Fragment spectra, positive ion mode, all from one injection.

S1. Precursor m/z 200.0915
Very strong (> 50 %) | 172.060 [C7H10NO4+ loss of C2H4] / 154.086 [C8H12NO2+ loss of CH2O2]
Strong (20–50 %) | 176.981 / 86.096 [C5H12N+] / 102.055 [C4H8NO2+ loss of C5H6O2] / 189.043
Medium (5–20 %) | 200.091 [precursor] / 126.055 [C6H8NO2+ loss of C3H6O2] / 56.050 [C3H6N+] / 70.065 [C4H8N+] / 74.060 [C3H8NO+] / 126.091 [C7H12NO+ loss of C2H2O3] / 130.050 [C5H8NO3+ loss of C4H6O] / 56.965 / 172.096 [C8H14NO3+ loss of CO] / 198.048 / 84.044 [C4H6NO+] / 72.081 [C4H10N+] / 84.081 [C5H10N+] / 99.044 [C5H7O2+] / 150.020 / 112.076 [C6H10NO+ loss of C3H4O3]
ID: [M+H]+ of C9H13NO4; best candidate, uncertain: 3-hydroxy-2-(pent-4-ynoylamino)butanoic acid, C#CCCC(=O)NC(C(=O)O)C(C)O. (p = 0.65). Eluted at 1.8 min.
Candidates for C9H13NO4 [M+H]+, with the chance of each: 3-hydroxy-2-(pent-4-ynoylamino)butanoic acid, C#CCCC(=O)NC(C(=O)O)C(C)O 0.65 | not listed 0.35

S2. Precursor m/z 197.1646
Very strong (> 50 %) | 174.985 / 124.076 [C7H10NO+ loss of C4H11N] / 180.138 [C11H18NO+ loss of NH3] / 197.165 [precursor] / 86.096 [C5H12N+]
Strong (20–50 %) | 84.081 [C5H10N+] / 136.112 [C9H14N+ loss of C2H7NO]
Medium (5–20 %) | 135.092 [C8H11N2+ loss of C3H10O] / 169.097 / 120.081 [C8H10N+ loss of C3H11NO] / 112.076 [C6H10NO+ loss of C5H11N] / 153.139 [C9H17N2+ loss of C2H4O] / 179.117 / 156.974 / 96.081 [C6H10N+] / 111.092 [C6H11N2+ loss of C5H10O] / 80.050 [C5H6N+] / 70.065 [C4H8N+] / 162.128 [C11H16N+ loss of H2O + NH3] / 72.081 [C4H10N+]
Weak (≤ 5 %) | 69.070 [C5H9+] / 179.990
ID: The ion is C11H21N2O+. (p = 0.95). Eluted at 2.0 min.

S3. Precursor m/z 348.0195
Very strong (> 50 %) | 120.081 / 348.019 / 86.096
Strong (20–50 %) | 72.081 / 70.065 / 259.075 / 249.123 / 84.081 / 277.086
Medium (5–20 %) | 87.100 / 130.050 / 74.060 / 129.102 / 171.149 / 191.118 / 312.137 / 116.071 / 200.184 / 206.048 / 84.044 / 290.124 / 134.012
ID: Tentative composition C11H11N5NaO3S2+. Another ion of the same compound would help confirm this. Eluted at 1.5 min.

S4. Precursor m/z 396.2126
Very strong (> 50 %) | 136.076 [C8H10NO+]
Strong (20–50 %) | 86.096 [C5H12N+] / 249.159 [C14H21N2O2+]
Medium (5–20 %) | 70.065 [C4H8N+] / 277.154 [C15H21N2O3+] / 120.081 [C8H10N+] / 72.081 [C4H10N+] / 215.139 [C10H19N2O3+] / 251.101 / 144.081 [C10H10N+] / 74.060 [C3H8NO+] / 84.081 [C5H10N+]
Weak (≤ 5 %) | 129.102 [C6H13N2O+] / 130.050 [C5H8NO3+] / 338.208 / 137.079 / 250.163 / 84.044 / 378.207 / 120.066 / 233.149 / 213.123
ID: [M+H]+ of C19H29N3O6; a weak lead is Tyr-Leu-Thr, CC(C)CC(NC(=O)C(N)Cc1ccc(O)cc1)C(=O)NC(C(=O)O)C(C)O or something close to it. (p = 0.52). Eluted at 1.3 min.

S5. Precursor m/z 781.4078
Very strong (> 50 %) | 187.108 [C8H15N2O3+] / 70.065 [C4H8N+]
Medium (5–20 %) | 199.108 [C9H15N2O3+] / 171.113 [C8H15N2O2+] / 355.198 / 213.123 [C10H17N2O3+] / 367.198 / 181.097 [C9H13N2O2+] / 169.097 [C8H13N2O2+] / 141.102 [C7H13N2O+] / 72.081 [C4H10N+] / 201.123 [C9H17N2O3+]
Weak (≤ 5 %) | 278.149 [C14H20N3O3+] / 229.118 / 553.300 / 270.144 / 209.092 / 188.111 / 126.054 / 116.071 / 487.792 / 258.144
ID: Tentative composition C35H57N8O12+. (p = 0.51). Eluted at 1.4 min.

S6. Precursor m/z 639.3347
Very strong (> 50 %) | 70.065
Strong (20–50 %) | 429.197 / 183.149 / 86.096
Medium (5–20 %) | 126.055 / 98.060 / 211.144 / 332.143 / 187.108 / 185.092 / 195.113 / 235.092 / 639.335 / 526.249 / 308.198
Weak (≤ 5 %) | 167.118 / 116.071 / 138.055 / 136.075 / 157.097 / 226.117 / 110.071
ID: Low-mass fragments fit 126.055 C6H8NO2+, 98.060 C5H8NO+, 86.096 C5H12N+, 70.065 C4H8N+. Commonly read as 86.096 (leucine or isoleucine immonium), 70.065 (proline immonium), though other structures fit. Eluted at 1.2 min.

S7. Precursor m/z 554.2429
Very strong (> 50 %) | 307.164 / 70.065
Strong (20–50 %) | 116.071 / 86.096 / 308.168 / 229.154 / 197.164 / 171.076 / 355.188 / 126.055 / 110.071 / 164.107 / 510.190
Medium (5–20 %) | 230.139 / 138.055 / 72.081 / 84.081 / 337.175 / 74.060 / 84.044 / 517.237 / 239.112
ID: Losses from the precursor: C12H20O10 to 230.139. Low-mass fragments fit 171.076 C7H11N2O3+, 164.107 C10H14NO+, 138.055 C7H8NO2+, 126.055 C6H8NO2+, 116.071 C5H10NO2+, 110.071 C5H8N3+, 86.096 C5H12N+, 84.081 C5H10N+, 84.044 C4H6NO+, 74.060 C3H8NO+, 72.081 C4H10N+, 70.065 C4H8N+. Commonly read as 110.071 (histidine immonium), 86.096 (leucine or isoleucine immonium), 84.081 (lysine or pipecolate immonium), though other structures fit. Eluted at 1.2 min.

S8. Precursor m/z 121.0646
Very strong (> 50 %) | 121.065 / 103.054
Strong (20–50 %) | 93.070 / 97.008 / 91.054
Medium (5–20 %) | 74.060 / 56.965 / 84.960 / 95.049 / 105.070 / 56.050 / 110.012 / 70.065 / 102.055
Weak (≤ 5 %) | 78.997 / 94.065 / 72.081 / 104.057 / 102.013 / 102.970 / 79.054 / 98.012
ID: Losses from the precursor: H2O to 103.054, CO to 93.070, CH2O to 91.054. Low-mass fragments fit 105.070 C8H9+, 103.054 C8H7+, 95.049 C6H7O+, 93.070 C7H9+, 91.054 C7H7+, 79.054 C6H7+, 72.081 C4H10N+. Commonly read as 91.054 (benzyl or tropylium), though other structures fit. Eluted at 2.0 min.

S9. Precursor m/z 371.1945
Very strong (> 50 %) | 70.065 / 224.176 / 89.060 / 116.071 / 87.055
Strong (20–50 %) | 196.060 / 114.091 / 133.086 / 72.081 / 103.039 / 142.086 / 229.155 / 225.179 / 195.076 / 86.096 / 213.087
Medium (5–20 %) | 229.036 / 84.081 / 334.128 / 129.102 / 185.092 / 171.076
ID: Low-mass fragments fit 171.076 C7H11N2O3+, 142.086 C7H12NO2+, 133.086 C6H13O3+, 129.102 C6H13N2O+, 116.071 C5H10NO2+, 114.091 C6H12NO+, 103.039 C4H7O3+, 89.060 C4H9O2+, 87.055 C3H7N2O+, 86.096 C5H12N+, 84.081 C5H10N+, 72.081 C4H10N+, 70.065 C4H8N+. Commonly read as 133.086 (polyethylene glycol unit), 89.060 (polyethylene glycol unit), 86.096 (leucine or isoleucine immonium), though other structures fit. Eluted at 1.6 min.

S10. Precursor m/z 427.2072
Very strong (> 50 %) | 145.133 [C7H17N2O+] / 373.176 [C20H25N2O5+ loss of 3 H2O] / 70.065 [C4H8N+]
Strong (20–50 %) | 86.096 [C5H12N+] / 72.081 [C4H10N+] / 110.071 / 164.107 [C10H14NO+] / 136.076 [C8H10NO+] / 122.060 [C7H8NO+]
Medium (5–20 %) | 116.071 [C5H10NO2+] / 128.107 [C7H14NO+] / 131.118 [C6H15N2O+] / 213.123 [C10H17N2O3+] / 200.128 [C10H18NO3+] / 84.081 [C5H10N+] / 267.133 [C13H19N2O4+] / 229.155 [C11H21N2O3+] / 228.102 [C14H14NO2+] / 427.209 [precursor] / 391.187 [C20H27N2O6+ loss of 2 H2O] / 110.060 [C6H8NO+] / 217.119 [C9H17N2O4+]
ID: Tentative composition C20H31N2O8+. This scan alone may not settle the call. (p = 0.68). Eluted at 1.1 min.

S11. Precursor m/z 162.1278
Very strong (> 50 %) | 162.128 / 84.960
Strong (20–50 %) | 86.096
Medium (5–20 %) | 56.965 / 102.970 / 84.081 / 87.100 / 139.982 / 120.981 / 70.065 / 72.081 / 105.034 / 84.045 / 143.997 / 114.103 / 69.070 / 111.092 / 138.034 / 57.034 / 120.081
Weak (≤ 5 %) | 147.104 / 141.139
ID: Losses from the precursor: C6H6 to 84.081. Low-mass fragments fit 120.081 C8H10N+, 84.081 C5H10N+, 70.065 C4H8N+, 69.070 C5H9+. Commonly read as 84.081 (lysine or pipecolate immonium), though other structures fit. Eluted at 2.0 min.

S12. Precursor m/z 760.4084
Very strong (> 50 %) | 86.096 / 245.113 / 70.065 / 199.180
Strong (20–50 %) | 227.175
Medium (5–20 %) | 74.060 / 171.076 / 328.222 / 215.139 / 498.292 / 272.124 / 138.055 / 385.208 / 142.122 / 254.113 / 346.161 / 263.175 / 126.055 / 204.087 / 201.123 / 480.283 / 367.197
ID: Low-mass fragments fit 171.076 C7H11N2O3+, 138.055 C7H8NO2+, 126.055 C6H8NO2+, 86.096 C5H12N+, 74.060 C3H8NO+, 70.065 C4H8N+. Commonly read as 86.096 (leucine or isoleucine immonium), 70.065 (proline immonium), though other structures fit. Eluted at 2.2 min.

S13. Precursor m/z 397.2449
Very strong (> 50 %) | 197.165 [C11H21N2O+]
Strong (20–50 %) | 136.076 [C8H10NO+] / 70.065 [C4H8N+] / 86.096 [C5H12N+] / 180.138 [C11H18NO+]
Medium (5–20 %) | 249.160 [C14H21N2O2+] / 187.108 [C8H15N2O3+] / 338.207 [C17H28N3O4+ loss of C2H5NO] / 397.245 [precursor] / 84.081 [C5H10N+] / 120.081 [C8H10N+] / 223.105 / 124.076 [C7H10NO+] / 183.149 [C10H19N2O+] / 284.160 [C13H22N3O4+] / 211.144 [C11H19N2O2+] / 72.081 [C4H10N+] / 110.071 [C5H8N3+] / 250.163 / 137.079 / 74.060 [C3H8NO+]
Weak (≤ 5 %) | 277.154 [C15H21N2O3+]
ID: Likely formula C19H32N4O5 ([M+H]+, ion C19H33N4O5+). This scan alone may not settle the call. (p = 0.88). Eluted at 1.1 min.
Candidates for C19H32N4O5 [M+H]+, with the chance of each: CC(C)CC(NC(=O)C(C)N)C(=O)N1CCCC1C(=O)N1CCCC1C(=O)O (in silico) 0.07 | CCC(C)C(NC(=O)C(C)N)C(=O)N1CCCC1C(=O)N1CCCC1C(=O)O (in silico) 0.05 | not listed 0.88

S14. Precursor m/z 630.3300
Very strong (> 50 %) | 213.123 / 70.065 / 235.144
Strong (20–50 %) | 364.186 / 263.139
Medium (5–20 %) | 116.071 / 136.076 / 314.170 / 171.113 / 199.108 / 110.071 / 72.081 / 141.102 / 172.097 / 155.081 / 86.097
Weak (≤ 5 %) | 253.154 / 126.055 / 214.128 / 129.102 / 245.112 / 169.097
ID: Low-mass fragments fit 172.097 C8H14NO3+, 171.113 C8H15N2O2+, 155.081 C7H11N2O2+, 141.102 C7H13N2O+, 136.076 C8H10NO+, 116.071 C5H10NO2+, 110.071 C5H8N3+, 86.097 C5H12N+, 72.081 C4H10N+, 70.065 C4H8N+. Commonly read as 70.065 (proline immonium), though other structures fit. Eluted at 2.2 min.

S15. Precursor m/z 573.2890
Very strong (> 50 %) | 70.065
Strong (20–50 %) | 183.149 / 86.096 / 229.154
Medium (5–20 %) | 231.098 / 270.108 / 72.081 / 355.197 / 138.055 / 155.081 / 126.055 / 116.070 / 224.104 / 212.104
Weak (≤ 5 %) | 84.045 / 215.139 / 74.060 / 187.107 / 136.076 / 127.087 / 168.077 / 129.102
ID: Low-mass fragments fit 155.081 C7H11N2O2+, 138.055 C7H8NO2+, 126.055 C6H8NO2+, 116.070 C5H10NO2+, 86.096 C5H12N+, 72.081 C4H10N+, 70.065 C4H8N+. Commonly read as 86.096 (leucine or isoleucine immonium), 70.065 (proline immonium), though other structures fit. Eluted at 2.0 min.

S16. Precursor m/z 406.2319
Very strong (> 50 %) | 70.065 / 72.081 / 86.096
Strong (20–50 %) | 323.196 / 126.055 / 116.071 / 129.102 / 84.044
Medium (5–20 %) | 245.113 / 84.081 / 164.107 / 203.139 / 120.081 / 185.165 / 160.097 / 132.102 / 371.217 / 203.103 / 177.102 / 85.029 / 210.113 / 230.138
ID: Low-mass fragments fit 164.107 C10H14NO+, 160.097 C7H14NO3+, 132.102 C6H14NO2+, 129.102 C6H13N2O+, 126.055 C6H8NO2+, 120.081 C8H10N+, 116.071 C5H10NO2+, 86.096 C5H12N+, 85.029 C4H5O2+, 84.081 C5H10N+, 84.044 C4H6NO+, 72.081 C4H10N+, 70.065 C4H8N+. Commonly read as 120.081 (phenylalanine immonium), 86.096 (leucine or isoleucine immonium), 84.081 (lysine or pipecolate immonium), though other structures fit. Eluted at 2.1 min.

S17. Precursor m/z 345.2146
Very strong (> 50 %) | 116.071 [C5H10NO2+] / 86.096 [C5H12N+] / 201.123 [C9H17N2O3+]
Strong (20–50 %) | 70.065 [C4H8N+] / 72.081 [C4H10N+] / 186.124 [C8H16N3O2+] / 89.060 [C4H9O2+]
Medium (5–20 %) | 133.086 [C6H13O3+] / 141.102 [C7H13N2O+] / 200.139 [C9H18N3O2+] / 144.102 [C7H14NO2+] / 129.102 [C6H13N2O+] / 199.180 [C11H23N2O+] / 183.113 [C9H15N2O2+] / 87.044 [C4H7O2+] / 117.074 / 202.126 / 84.081 [C5H10N+] / 253.154 [C13H21N2O3+ loss of C2H8N2O2] / 229.118 [C10H17N2O4+] / 169.097 [C8H13N2O2+] / 327.199
ID: Likely formula C15H28N4O5 ([M+H]+, ion C15H29N4O5+). This scan alone may not settle the call. (p = 0.75). Eluted at 1.6 min.

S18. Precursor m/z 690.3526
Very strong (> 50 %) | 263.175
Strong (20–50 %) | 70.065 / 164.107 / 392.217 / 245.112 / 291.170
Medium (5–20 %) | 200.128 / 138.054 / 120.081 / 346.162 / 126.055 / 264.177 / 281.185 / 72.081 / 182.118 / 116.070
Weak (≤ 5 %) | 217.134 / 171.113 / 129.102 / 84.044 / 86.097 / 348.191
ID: Low-mass fragments fit 164.107 C10H14NO+, 120.081 C8H10N+, 116.070 C5H10NO2+, 72.081 C4H10N+, 70.065 C4H8N+. Commonly read as 70.065 (proline immonium), though other structures fit. Eluted at 1.9 min.

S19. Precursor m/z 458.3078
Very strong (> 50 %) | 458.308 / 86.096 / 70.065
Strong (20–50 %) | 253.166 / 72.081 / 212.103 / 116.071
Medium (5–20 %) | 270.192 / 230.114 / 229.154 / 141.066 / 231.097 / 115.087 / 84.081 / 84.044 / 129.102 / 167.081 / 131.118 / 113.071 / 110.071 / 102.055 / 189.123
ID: Low-mass fragments fit 167.081 C8H11N2O2+, 141.066 C6H9N2O2+, 131.118 C6H15N2O+, 129.102 C6H13N2O+, 116.071 C5H10NO2+, 115.087 C5H11N2O+, 113.071 C5H9N2O+, 110.071 C5H8N3+, 102.055 C4H8NO2+, 86.096 C5H12N+, 84.081 C5H10N+, 84.044 C4H6NO+, 72.081 C4H10N+, 70.065 C4H8N+. Commonly read as 86.096 (leucine or isoleucine immonium), 70.065 (proline immonium), though other structures fit. Eluted at 2.2 min.

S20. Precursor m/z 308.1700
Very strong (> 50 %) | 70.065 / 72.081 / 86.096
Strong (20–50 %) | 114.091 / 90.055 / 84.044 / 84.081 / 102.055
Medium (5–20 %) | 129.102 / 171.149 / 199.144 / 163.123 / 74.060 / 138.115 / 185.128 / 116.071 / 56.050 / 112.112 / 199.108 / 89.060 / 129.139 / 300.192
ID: Candidate ion formulas, none certain: C13H26NO7+, score 0.51. Low-mass fragments fit 116.071 C5H10NO2+, 114.091 C6H12NO+, 112.112 C7H14N+, 102.055 C4H8NO2+, 90.055 C3H8NO2+, 89.060 C4H9O2+, 86.096 C5H12N+, 84.081 C5H10N+, 84.044 C4H6NO+, 74.060 C3H8NO+, 72.081 C4H10N+, 70.065 C4H8N+, 56.050 C3H6N+. Commonly read as 86.096 (leucine or isoleucine immonium), 84.081 (lysine or pipecolate immonium), 84.044 (glutamate or glutamine fragment), though other structures fit. Eluted at 2.1 min.

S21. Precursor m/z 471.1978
Very strong (> 50 %) | 110.071 [C5H8N3+] / 187.107 [C8H15N2O3+]
Strong (20–50 %) | 70.065 [C4H8N+] / 239.175 / 306.119 [C13H16N5O4+]
Medium (5–20 %) | 471.199 [precursor] / 278.124 [C12H16N5O3+] / 126.091 [C7H12NO+] / 86.096 [C5H12N+] / 144.102 [C7H14NO2+] / 267.170 [C14H23N2O3+] / 262.129 / 128.107 [C7H14NO+] / 116.070 [C5H10NO2+] / 84.081 [C5H10N+] / 303.144 [C15H19N4O3+] / 217.119 / 72.081 [C4H10N+] / 229.154 [C11H21N2O3+]
Weak (≤ 5 %) | 324.129 [C13H18N5O5+] / 129.102 [C6H13N2O+] / 156.076 [C6H10N3O2+]
ID: Tentative composition C22H27N6O6+. (p = 0.86). Eluted at 1.8 min.

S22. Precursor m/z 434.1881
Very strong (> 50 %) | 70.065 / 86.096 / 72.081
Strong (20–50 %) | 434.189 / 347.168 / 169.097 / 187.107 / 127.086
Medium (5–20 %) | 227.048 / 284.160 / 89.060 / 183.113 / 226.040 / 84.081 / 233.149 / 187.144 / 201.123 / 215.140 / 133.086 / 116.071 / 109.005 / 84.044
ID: Candidate ion formulas, none certain: C16H28N5O9+, score 0.10. Low-mass fragments fit 169.097 C8H13N2O2+, 133.086 C6H13O3+, 127.086 C6H11N2O+, 116.071 C5H10NO2+, 89.060 C4H9O2+, 86.096 C5H12N+, 84.081 C5H10N+, 84.044 C4H6NO+, 72.081 C4H10N+, 70.065 C4H8N+. Commonly read as 89.060 (polyethylene glycol unit), 86.096 (leucine or isoleucine immonium), 70.065 (proline immonium), though other structures fit. Eluted at 1.8 min.

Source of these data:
Organism or sample type: Homo sapiens
MS platform: Q Exactive
Study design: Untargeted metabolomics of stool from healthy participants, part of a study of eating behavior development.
Extract: ethanol-water (9:1)
Material: stool
Clinical group: healthy
Method: C18 RP-UHPLC, Q Exactive, positive mode
Title: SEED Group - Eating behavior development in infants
Keywords: Metabolomics
